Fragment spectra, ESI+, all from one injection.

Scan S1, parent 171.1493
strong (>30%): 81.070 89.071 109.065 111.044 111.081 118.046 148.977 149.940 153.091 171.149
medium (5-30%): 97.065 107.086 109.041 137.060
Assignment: Tentative composition C9H19N2O+. This spectrum alone may not be enough to confirm it. Much of the strong signal is not assigned to this ion. RT = 0.9 min

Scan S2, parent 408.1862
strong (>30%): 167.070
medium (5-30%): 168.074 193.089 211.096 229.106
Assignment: Assigned ions: 229.106 C11H17O5+, 211.096 C11H15O4+, 167.070 C9H11O3+. Tentatively COc1cc(CC(O)CO)cc(OC)c1OC1OC(CO)C(O)C(O)C1O or a related isomer (C17H26O10, [M+NH4]+). RT = 0.9 min.
Candidates for C17H26O10 [M+NH4]+, with the chance of each: COc1cc(CC(O)CO)cc(OC)c1OC1OC(CO)C(O)C(O)C1O 0.53; Todatriol glucoside, COc1cc(CC(O)COC2OC(CO)C(O)C(O)C2O)cc(O)c1OC 0.10; COc1cc(CC(O)COC2OC(CO)C(O)C(O)C2O)cc(OC)c1O 0.06; none of these 0.31

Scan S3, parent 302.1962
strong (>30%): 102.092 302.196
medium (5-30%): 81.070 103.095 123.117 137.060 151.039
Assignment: Peaks explained: 123.117 C9H15+, 102.092 C5H12NO+. Tentatively CC1(C)CC(OC(=O)CCC(=O)O)CC(C)(C)N1CCO (C15H27NO5, [M+H]+). RT = 0.9 min.
Candidates for C15H27NO5 [M+H]+, with the chance of each: CC1(C)CC(OC(=O)CCC(=O)O)CC(C)(C)N1CCO 0.64; CC1(C)CC(O)CC(C)(C)N1CCOC(=O)CCC(=O)O 0.05; CCON1C(C)(C)CC(OC(=O)CCC(=O)O)CC1(C)C 0.04; CC(O)N1C(C)(C)CC(OC(=O)CCC(=O)O)CC1(C)C 0.03; none of these 0.24

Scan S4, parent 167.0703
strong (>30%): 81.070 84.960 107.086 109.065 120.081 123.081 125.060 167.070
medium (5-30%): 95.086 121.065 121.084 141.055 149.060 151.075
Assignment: Precursor loses H2O to 149.060, C2H2O to 125.060, CH2O2 to 121.065, C3H2O3 to 81.070. By mass alone: 125.060 C7H9O2+, 109.065 C7H9O+, 107.086 C8H11+. RT = 0.9 min

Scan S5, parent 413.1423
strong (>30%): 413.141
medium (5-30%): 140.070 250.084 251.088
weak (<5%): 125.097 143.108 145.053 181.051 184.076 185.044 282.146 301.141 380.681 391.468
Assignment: Ion formula C17H26NaO10+; adduct and structure open. This scan alone may not settle the call. RT = 0.9 min

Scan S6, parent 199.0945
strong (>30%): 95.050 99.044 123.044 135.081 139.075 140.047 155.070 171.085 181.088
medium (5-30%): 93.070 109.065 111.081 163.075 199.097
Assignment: By mass alone: 155.070 C8H11O3+, 123.044 C7H7O2+. RT = 0.9 min

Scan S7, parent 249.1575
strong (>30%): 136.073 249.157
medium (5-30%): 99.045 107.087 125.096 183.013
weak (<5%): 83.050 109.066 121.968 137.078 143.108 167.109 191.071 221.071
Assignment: Tentative composition C12H22N2NaO2+. RT = 0.9 min

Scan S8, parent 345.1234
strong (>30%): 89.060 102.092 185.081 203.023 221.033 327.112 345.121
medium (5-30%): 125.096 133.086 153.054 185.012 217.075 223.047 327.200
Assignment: By mass alone: 133.086 C6H13O3+, 102.092 C5H12NO+, 89.060 C4H9O2+. RT = 0.9 min

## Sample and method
Source given for the study: environmental samples
Acquired on: Q-Exactive
Preparation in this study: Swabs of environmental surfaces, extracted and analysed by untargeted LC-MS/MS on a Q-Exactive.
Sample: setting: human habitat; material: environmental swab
Project: MS Human Habitat Group 2
Tags: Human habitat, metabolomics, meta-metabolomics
